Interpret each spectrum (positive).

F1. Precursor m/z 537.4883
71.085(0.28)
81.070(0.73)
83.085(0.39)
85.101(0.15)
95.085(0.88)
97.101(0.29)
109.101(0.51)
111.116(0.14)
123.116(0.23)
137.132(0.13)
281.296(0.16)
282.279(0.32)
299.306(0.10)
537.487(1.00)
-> Candidate ion formulas, none certain: C34H65O4+ (score 0.90, explains 74%). The first would be C34H64O4 as [M+H]+. Assuming C34H65O4+: fragment formulas: 137.132 C10H17+, 123.116 C9H15+, 111.116 C8H15+, 109.101 C8H13+, 97.101 C7H13+, 95.085 C7H11+, 85.101 C6H13+, 83.085 C6H11+, 81.070 C6H9+, 71.085 C5H11+. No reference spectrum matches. RT = 9.6 min

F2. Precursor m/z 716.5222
83.087(0.08)
87.045(0.06)
89.061(0.42)
95.087(0.18)
109.103(0.07)
121.103(0.07)
133.088(0.29)
135.119(0.10)
149.134(0.04)
197.193(0.14)
233.230(0.05)
325.277(0.05)
503.316(0.12)
575.515(1.00) <C34H72O4P+>
-> Ion C39H75NO8P+, likely [M+H]+ of C39H74NO8P; structure open. Likely class: Glycerophospholipids. Confidence 0.77. RT = 9.6 min

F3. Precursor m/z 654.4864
95.049(0.01)
95.085(0.02)
98.984(0.01)
108.021(0.01)
109.004(0.09) <C2H6O3P+>
126.031(1.00) <C2H9NO3P+>
163.148(0.02)
191.179(0.01)
618.465(0.57) <C37H65NO4P+>
636.474(0.45) <C37H67NO5P+>
-> Ion C37H69NO6P+, likely [M+H]+ of C37H68NO6P; structure open. Likely class: Prenol lipids. Confidence 0.72. RT = 9.6 min.
Chance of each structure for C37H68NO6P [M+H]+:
CC(CCC(O)C(O)C(O)COP(=O)(O)CCN)C1CCC2(C)C1CCC1(C)C2CCC2C3(C)CCCC(C)(C)C3CCC21C (in silico) (0.14)
not listed (0.86)

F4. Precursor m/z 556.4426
87.044(0.04)
89.060(1.00) <C4H9O2+>
98.060(0.02)
133.086(0.62) <C6H13O3+>
149.024(0.02)
151.097(0.03)
177.113(0.12) <C8H17O4+>
195.123(0.03)
217.190(0.02)
239.150(0.03)
283.176(0.04)
327.203(0.11)
371.229(0.33)
496.254(0.04)
-> Likely Octaethylene glycol monododecyl ether, CCCCCCCCCCCCOCCOCCOCCOCCOCCOCCOCCOCCO or a close isomer (C28H58O9, [M+NH4]+). Confidence 0.70. RT = 9.6 min.
Chance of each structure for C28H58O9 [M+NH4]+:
Octaethylene glycol monododecyl ether, CCCCCCCCCCCCOCCOCCOCCOCCOCCOCCOCCOCCO (0.70)
not listed (0.30)

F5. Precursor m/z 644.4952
84.081(0.03)
87.044(0.13) <C4H7O2+>
89.060(1.00) <C4H9O2+>
133.086(0.67) <C6H13O3+>
177.113(0.14) <C8H17O4+>
221.139(0.05) <C10H21O5+>
239.150(0.03)
283.176(0.05) <C12H27O7+>
327.200(0.03)
371.227(0.03)
408.465(0.03)
415.258(0.09)
459.283(0.26)
506.389(0.03)
-> Ion C32H70NO11+, likely [M+NH4]+ of C32H66O11; structure open. Confidence 0.90. RT = 9.6 min.
Chance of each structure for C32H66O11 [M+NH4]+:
CCCCCCCCCCCCOCCOCCOCCOCCOCCOCCOCCOCCOCCOCCO (0.37)
CC(C)CC(C)CC(CC(C)C)OCCOCCOCCOCCOCCOCCOCCOCCOCCOCCO (0.06)
CCCCCCCCCCC(C)OCCOCCOCCOCCOCCOCCOCCOCCOCCOCCO (in silico) (0.04)
not listed (0.53)

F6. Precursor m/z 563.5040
81.070(0.82) <C6H9+>
82.073(0.15)
83.085(0.57) <C6H11+>
85.101(0.18) <C6H13+>
95.085(1.00) <C7H11+>
96.089(0.25)
97.101(0.33) <C7H13+>
109.101(0.42) <C8H13+>
121.101(0.24) <C9H13+>
123.117(0.18) <C9H15+>
135.116(0.23) <C10H15+>
149.132(0.14) <C11H17+>
251.237(0.13) <C17H31O+>
454.256(0.17)
-> Ion C36H67O4+, likely [M+H-H2O]+ of C36H68O5; structure open. Confidence 0.90. RT = 9.6 min

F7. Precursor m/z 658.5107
87.044(0.08) <C4H7O2+>
89.060(1.00) <C4H9O2+>
133.086(0.57) <C6H13O3+>
149.023(0.03)
175.097(0.02)
177.112(0.13) <C8H17O4+>
183.175(0.03)
221.140(0.03)
239.150(0.02)
283.177(0.03)
327.202(0.02)
343.211(0.02)
387.362(0.02)
459.282(0.23)
-> Ion C33H72NO11+, likely [M+NH4]+ of C33H68O11; structure open. Confidence 0.78. RT = 9.7 min.
Chance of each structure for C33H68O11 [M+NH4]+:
C13-Alcohol-10-ethoxylate, CCCCCCCCCCCCCOCCOCCOCCOCCOCCOCCOCCOCCOCCOCCO (0.23)
CCCCCCCCCCCC(C)OCCOCCOCCOCCOCCOCCOCCOCCOCCOCCO (0.20)
CC(C)CCCCCCCCCCOCCOCCOCCOCCOCCOCCOCCOCCOCCOCCO (0.05)
not listed (0.52)

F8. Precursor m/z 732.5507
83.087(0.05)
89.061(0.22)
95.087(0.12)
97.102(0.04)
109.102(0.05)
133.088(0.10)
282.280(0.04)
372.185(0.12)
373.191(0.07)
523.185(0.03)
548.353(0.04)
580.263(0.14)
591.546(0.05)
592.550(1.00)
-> Tentative composition C36H78NO13+. This scan alone may not settle the call. RT = 9.7 min

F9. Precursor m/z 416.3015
69.070(0.02)
71.049(0.04)
84.044(0.12) <C4H6NO+>
89.060(0.02)
96.044(0.31) <C5H6NO+>
98.060(0.05) <C5H8NO+>
99.044(0.03)
108.045(0.03)
109.028(0.06) <C6H5O2+>
126.055(0.29) <C6H8NO2+>
127.039(0.02)
144.066(1.00) <C6H10NO3+>
332.260(0.03)
350.271(0.11)
-> Tentative composition C22H42NO6+. Confidence 0.66. RT = 9.7 min

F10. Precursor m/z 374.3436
67.054(0.06) <C5H7+>
69.070(0.07) <C5H9+>
71.049(0.15) <C4H7O+>
81.070(0.14) <C6H9+>
91.054(0.19) <C7H7+>
95.085(0.15) <C7H11+>
97.101(0.05) <C7H13+>
109.101(0.06) <C8H13+>
126.091(0.09) <C7H12NO+>
136.112(0.12) <C9H14N+>
175.112(0.09) <C12H15O+>
217.122(0.08)
239.237(1.00) <C16H31O+>
374.341(0.17) <C25H44NO+ (precursor)>
-> Ion C25H44NO+, likely [M]+ of C25H44NO; structure open. Confidence 0.86. RT = 9.7 min.
Chance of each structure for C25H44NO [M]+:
CCCCCCCCCCCC(=O)CCCC[N+](C)(C)Cc1ccccc1 (in silico) (0.15)
CCCCCCCCCCCCC(=O)CCC[N+](C)(C)Cc1ccccc1 (in silico) (0.06)
not listed (0.79)

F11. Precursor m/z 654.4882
95.049(0.01)
95.085(0.02)
98.984(0.01)
108.021(0.01)
109.005(0.08) <C2H6O3P+>
126.031(1.00) <C2H9NO3P+>
191.180(0.01)
618.346(0.01)
618.465(0.56) <C37H65NO4P+>
636.475(0.43) <C37H67NO5P+>
-> Ion C37H69NO6P+, likely [M+H]+ of C37H68NO6P; structure open. Confidence 0.72. RT = 9.7 min.
Chance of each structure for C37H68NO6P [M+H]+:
CC(CCC(O)C(O)C(O)COP(=O)(O)CCN)C1CCC2(C)C1CCC1(C)C2CCC2C3(C)CCCC(C)(C)C3CCC21C (in silico) (0.14)
not listed (0.86)

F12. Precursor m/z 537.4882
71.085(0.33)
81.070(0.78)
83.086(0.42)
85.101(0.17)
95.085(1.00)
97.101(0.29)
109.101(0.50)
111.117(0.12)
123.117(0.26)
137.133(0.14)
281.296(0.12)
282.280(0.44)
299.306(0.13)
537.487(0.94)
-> Candidate ion formulas, none certain: C34H65O4+ (score 0.74, explains 78%). The first would be C34H64O4 as [M+H]+. Assuming C34H65O4+: peaks explained: 137.133 C10H17+, 123.117 C9H15+, 111.117 C8H15+, 109.101 C8H13+, 97.101 C7H13+, 95.085 C7H11+, 85.101 C6H13+, 83.086 C6H11+, 81.070 C6H9+, 71.085 C5H11+. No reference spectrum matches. RT = 9.7 min

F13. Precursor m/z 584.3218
87.044(0.05) <C4H7O2+>
89.060(1.00)
109.101(0.04) <C8H13+>
133.086(0.63)
177.112(0.12)
197.190(0.40) <C13H25O+>
327.202(0.04) <C14H31O8+>
334.164(0.04) <C18H24NO5+>
371.229(0.40)
420.253(0.10) <C25H35NNaO3+>
454.258(0.16) <C27H36NO5+>
480.274(0.13) <C29H38NO5+>
524.301(0.16) <C31H42NO6+>
584.322(0.35) <C31H47NNaO8+ (precursor)>
-> Ion C31H47NNaO8+, likely [M+Na]+ of C31H47NO8; structure open. This scan alone may not settle the call. Confidence 0.80. RT = 9.7 min

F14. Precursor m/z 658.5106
87.044(0.09) <C4H7O2+>
89.060(1.00) <C4H9O2+>
101.060(0.05) <C5H9O2+>
131.071(0.04)
133.086(0.66) <C6H13O3+>
177.112(0.13) <C8H17O4+>
183.175(0.02)
221.139(0.04)
265.164(0.03)
309.191(0.02)
339.773(0.02)
415.256(0.03)
459.283(0.25)
658.509(0.03) <C33H72NO11+ (precursor)>
-> Ion C33H72NO11+, likely [M+NH4]+ of C33H68O11; structure open. Confidence 0.78. RT = 9.7 min.
Chance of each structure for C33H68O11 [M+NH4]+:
C13-Alcohol-10-ethoxylate, CCCCCCCCCCCCCOCCOCCOCCOCCOCCOCCOCCOCCOCCOCCO (0.23)
CCCCCCCCCCCC(C)OCCOCCOCCOCCOCCOCCOCCOCCOCCOCCO (0.20)
CC(C)CCCCCCCCCCOCCOCCOCCOCCOCCOCCOCCOCCOCCOCCO (0.05)
not listed (0.52)

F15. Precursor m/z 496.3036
69.070(0.05) <C5H9+>
75.044(0.06) <C3H7O2+>
81.070(0.11) <C6H9+>
83.085(0.07) <C6H11+>
89.059(0.30) <C4H9O2+>
95.085(0.16) <C7H11+>
97.101(0.05) <C7H13+>
103.038(0.03)
109.101(0.07) <C8H13+>
123.116(0.04) <C9H15+>
133.086(0.17) <C6H13O3+>
197.190(0.18) <C13H25O+>
283.175(0.20)
355.284(1.00) <C21H39O4+>
-> Tentative composition C23H47NO8P+. Confidence 0.58. RT = 9.7 min

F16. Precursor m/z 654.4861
81.069(0.01)
95.085(0.02)
108.021(0.01)
109.004(0.09) <C2H6O3P+>
126.031(1.00) <C2H9NO3P+>
149.132(0.01)
618.343(0.01)
618.465(0.55) <C37H65NO4P+>
636.475(0.42) <C37H67NO5P+>
-> Ion C37H69NO6P+, likely [M+H]+ of C37H68NO6P; structure open. Confidence 0.72. RT = 9.8 min.
Chance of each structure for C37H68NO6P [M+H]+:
CC(CCC(O)C(O)C(O)COP(=O)(O)CCN)C1CCC2(C)C1CCC1(C)C2CCC2C3(C)CCCC(C)(C)C3CCC21C (in silico) (0.14)
not listed (0.86)

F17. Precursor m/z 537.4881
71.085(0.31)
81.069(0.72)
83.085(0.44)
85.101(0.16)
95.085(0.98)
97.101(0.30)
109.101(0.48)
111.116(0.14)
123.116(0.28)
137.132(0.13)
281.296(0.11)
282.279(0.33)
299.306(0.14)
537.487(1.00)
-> Candidate ion formulas, none certain: C34H65O4+ (score 0.84, explains 75%). The first would be C34H64O4 as [M+H]+. Assuming C34H65O4+: fragments: 137.132 C10H17+, 123.116 C9H15+, 111.116 C8H15+, 109.101 C8H13+, 97.101 C7H13+, 95.085 C7H11+, 85.101 C6H13+, 83.085 C6H11+, 81.069 C6H9+, 71.085 C5H11+. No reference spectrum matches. RT = 9.8 min

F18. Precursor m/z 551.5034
81.070(0.77) <C6H9+>
83.085(0.44) <C6H11+>
85.101(0.18) <C6H13+>
95.085(0.92) <C7H11+>
97.101(0.37) <C7H13+>
109.101(0.56) <C8H13+>
111.117(0.13) <C8H15+>
123.117(0.29) <C9H15+>
125.133(0.05) <C9H17+>
137.133(0.09) <C10H17+>
151.149(0.07) <C11H19+>
215.958(0.07)
271.985(0.10)
551.506(1.00) <C35H67O4+ (precursor)>
-> Tentative composition C35H67O4+. Likely class: Glycerolipids. Confidence 0.70. RT = 9.8 min

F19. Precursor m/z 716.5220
83.087(0.05)
87.045(0.05)
89.061(0.47)
95.087(0.16)
97.103(0.05)
109.103(0.06)
121.103(0.06)
133.088(0.32)
135.119(0.07)
177.115(0.07)
294.285(0.06)
325.279(0.05)
503.316(0.14)
575.515(1.00) <C34H72O4P+>
-> Ion C39H75NO8P+, likely [M+H]+ of C39H74NO8P; structure open. Confidence 0.77. RT = 9.8 min

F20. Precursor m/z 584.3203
89.060(1.00)
97.101(0.06) <C7H13+>
133.086(0.61)
177.113(0.13)
195.123(0.10) <C8H19O5+>
199.170(0.10) <C12H23O2+>
239.149(0.08) <C10H23O6+>
283.176(0.11) <C12H27O7+>
327.204(0.06)
371.229(0.30)
454.253(0.06)
455.261(0.08) <C22H40NaO8+>
456.266(0.18)
526.313(0.76) <C29H45NNaO6+>
-> Ion C31H47NNaO8+, likely [M+Na]+ of C31H47NO8; structure open. This scan alone may not settle the call. Confidence 0.93. RT = 9.8 min.
Chance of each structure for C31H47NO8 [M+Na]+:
CCCC(=O)CC1CC2(CO2)C(O)C(C=CC(C)=CCC2OC(C)C(NC(=O)C=CC(C)OC(C)=O)CC2C)O1 (0.10)
not listed (0.90)

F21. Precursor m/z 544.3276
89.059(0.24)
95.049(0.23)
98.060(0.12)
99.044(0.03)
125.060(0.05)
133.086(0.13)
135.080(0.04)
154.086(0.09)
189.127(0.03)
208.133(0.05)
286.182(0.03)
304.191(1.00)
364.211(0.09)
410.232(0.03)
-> Candidate ion formulas, none certain: C31H46NO7+ (score 0.84, explains 88%). Assuming C31H46NO7+: fragments: 364.211 C20H30NO5+, 304.191 C18H26NO3+, 208.133 C12H18NO2+, 154.086 C8H12NO2+, 135.080 C9H11O+, 125.060 C7H9O2+, 98.060 C5H8NO+, 95.049 C6H7O+. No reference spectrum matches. RT = 9.8 min

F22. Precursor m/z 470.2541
71.085(0.21) <C5H11+>
89.060(1.00)
98.060(0.33) <C5H8NO+>
99.044(0.16) <C5H7O2+>
109.065(0.76) <C7H9O+>
110.096(0.31) <C7H12N+>
126.091(0.30) <C7H12NO+>
128.107(0.32) <C7H14NO+>
133.086(0.40)
154.087(0.43) <C8H12NO2+>
203.108(0.23) <C13H15O2+>
217.123(0.21) <C14H17O2+>
255.139(0.16)
410.235(0.41)
-> Tentative composition C27H36NO6+. Confidence 0.83. RT = 9.8 min.
Chance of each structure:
Tuberine, CC(=O)OC(C)(C)C1CCC(C)(C(O)COc2ccc(CCNC(=O)c3ccccc3)cc2)O1 as [M+H]+ (0.09)
CC12CCC(COC(=O)c3ccccc3)C(C)(CCc3ccoc3)C1CC(O)C=C2C(=O)O as [M+NH4]+ (0.03)
not listed (0.88)

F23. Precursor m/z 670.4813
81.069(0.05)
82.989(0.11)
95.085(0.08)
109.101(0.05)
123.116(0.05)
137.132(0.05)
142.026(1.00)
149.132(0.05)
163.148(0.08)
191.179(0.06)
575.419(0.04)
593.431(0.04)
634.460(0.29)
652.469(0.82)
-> Losses from the precursor: H2O to 652.469, 2 H2O to 634.460. Candidate ion formulas, none certain: C37H69NO7P+ (score 0.82, explains 93%); C39H64N3O6+ (score 0.17, explains 88%). The first would be C37H68NO7P as [M+H]+. Assuming C37H69NO7P+: assigned ions: 652.469 C37H67NO6P+, 634.460 C37H65NO5P+, 593.431 C35H62O5P+, 191.179 C14H23+, 163.148 C12H19+, 149.132 C11H17+, 142.026 C2H9NO4P+, 137.132 C10H17+, 123.116 C9H15+, 109.101 C8H13+, 95.085 C7H11+, 82.989 H4O3P+, 81.069 C6H9+. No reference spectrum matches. RT = 9.9 min

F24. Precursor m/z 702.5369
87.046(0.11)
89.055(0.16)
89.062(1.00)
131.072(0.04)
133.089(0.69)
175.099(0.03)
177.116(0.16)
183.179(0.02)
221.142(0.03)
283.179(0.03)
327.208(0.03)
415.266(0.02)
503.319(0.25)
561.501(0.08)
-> Tentative composition C35H76NO12+. Much of the strong signal is not assigned to this ion. RT = 9.9 min

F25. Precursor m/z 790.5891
87.044(0.22) <C4H7O2+>
89.060(1.00) <C4H9O2+>
99.080(0.04) <C6H11O+>
101.096(0.05) <C6H13O+>
114.946(0.04)
115.075(0.14) <C6H11O2+>
117.091(0.44) <C6H13O2+>
133.086(0.97) <C6H13O3+>
175.133(0.21) <C9H19O3+>
177.112(0.27) <C8H17O4+>
233.176(0.24)
591.358(0.31) <C26H55O14+>
721.316(0.07)
790.581(0.09) <C39H84NO14+ (precursor)>
-> Ion C39H84NO14+, likely [M+NH4]+ of C39H80O14; structure open. Likely class: Organooxygen compounds. Confidence 0.74. RT = 9.9 min.
Chance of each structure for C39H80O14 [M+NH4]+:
CCCCCCCCCCCCCOCCOCCOCCOCCOCCOCCOCCOCCOCCOCCOCCOCCOCCO (0.30)
CCCCCCCCCCCC(C)OCCOCCOCCOCCOCCOCCOCCOCCOCCOCCOCCOCCOCCO (in silico) (0.04)
CC(C)CCCCCCCCCCOCCOCCOCCOCCOCCOCCOCCOCCOCCOCCOCCOCCOCCO (0.04)
not listed (0.62)

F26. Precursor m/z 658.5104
87.044(0.08) <C4H7O2+>
89.060(1.00) <C4H9O2+>
131.070(0.02)
133.086(0.63) <C6H13O3+>
177.113(0.14) <C8H17O4+>
221.138(0.03)
239.149(0.02)
283.177(0.02)
309.193(0.02)
327.202(0.02)
371.228(0.02)
415.258(0.02)
459.282(0.29)
658.507(0.02) <C33H72NO11+ (precursor)>
-> Ion C33H72NO11+, likely [M+NH4]+ of C33H68O11; structure open. Confidence 0.78. RT = 9.9 min.
Chance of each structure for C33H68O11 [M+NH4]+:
C13-Alcohol-10-ethoxylate, CCCCCCCCCCCCCOCCOCCOCCOCCOCCOCCOCCOCCOCCOCCO (0.23)
CCCCCCCCCCCC(C)OCCOCCOCCOCCOCCOCCOCCOCCOCCOCCO (0.20)
CC(C)CCCCCCCCCCOCCOCCOCCOCCOCCOCCOCCOCCOCCOCCO (0.05)
not listed (0.52)

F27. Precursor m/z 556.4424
87.044(0.04)
89.060(1.00) <C4H9O2+>
97.065(0.03)
115.075(0.13) <C6H11O2+>
131.070(0.02)
133.086(0.56) <C6H13O3+>
149.023(0.09) <C8H5O3+>
151.096(0.02)
171.138(0.13) <C10H19O2+>
177.112(0.13) <C8H17O4+>
221.139(0.03)
283.177(0.04)
327.204(0.07)
371.229(0.32)
-> [M+NH4]+ of C28H58O9; a weak lead is Octaethylene glycol monododecyl ether, CCCCCCCCCCCCOCCOCCOCCOCCOCCOCCOCCOCCO or something close to it. Confidence 0.70. RT = 9.9 min.
Chance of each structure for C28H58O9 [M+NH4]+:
Octaethylene glycol monododecyl ether, CCCCCCCCCCCCOCCOCCOCCOCCOCCOCCOCCOCCO (0.70)
not listed (0.30)

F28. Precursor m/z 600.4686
87.044(0.06) <C4H7O2+>
89.060(1.00) <C4H9O2+>
131.070(0.02)
133.086(0.60) <C6H13O3+>
177.112(0.14) <C8H17O4+>
221.141(0.03)
239.149(0.03)
283.178(0.04)
325.275(0.02)
326.280(0.02)
327.203(0.05)
327.282(0.05)
371.230(0.06)
415.256(0.28)
-> Likely Polidocanol, CCCCCCCCCCCCOCCOCCOCCOCCOCCOCCOCCOCCOCCO or a close isomer (C30H62O10, [M+NH4]+). Confidence 0.86. RT = 9.9 min.
Chance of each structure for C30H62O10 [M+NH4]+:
Polidocanol, CCCCCCCCCCCCOCCOCCOCCOCCOCCOCCOCCOCCOCCO (0.86)
not listed (0.14)

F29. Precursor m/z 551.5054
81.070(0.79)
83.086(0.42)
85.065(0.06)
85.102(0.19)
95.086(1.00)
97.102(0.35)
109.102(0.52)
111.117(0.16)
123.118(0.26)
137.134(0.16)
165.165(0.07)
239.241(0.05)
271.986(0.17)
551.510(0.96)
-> Low-mass fragments fit 97.102 C7H13+, 95.086 C7H11+, 85.102 C6H13+, 85.065 C5H9O+, 83.086 C6H11+, 81.070 C6H9+. No confident formula. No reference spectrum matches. RT = 9.9 min

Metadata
Organism or sample type: Burkholderia
Acquired on: Orbitrap ID-X
Medium: M9
Extract: butanol
Method: Orbitrap ID-X LC-MS/MS
Dataset: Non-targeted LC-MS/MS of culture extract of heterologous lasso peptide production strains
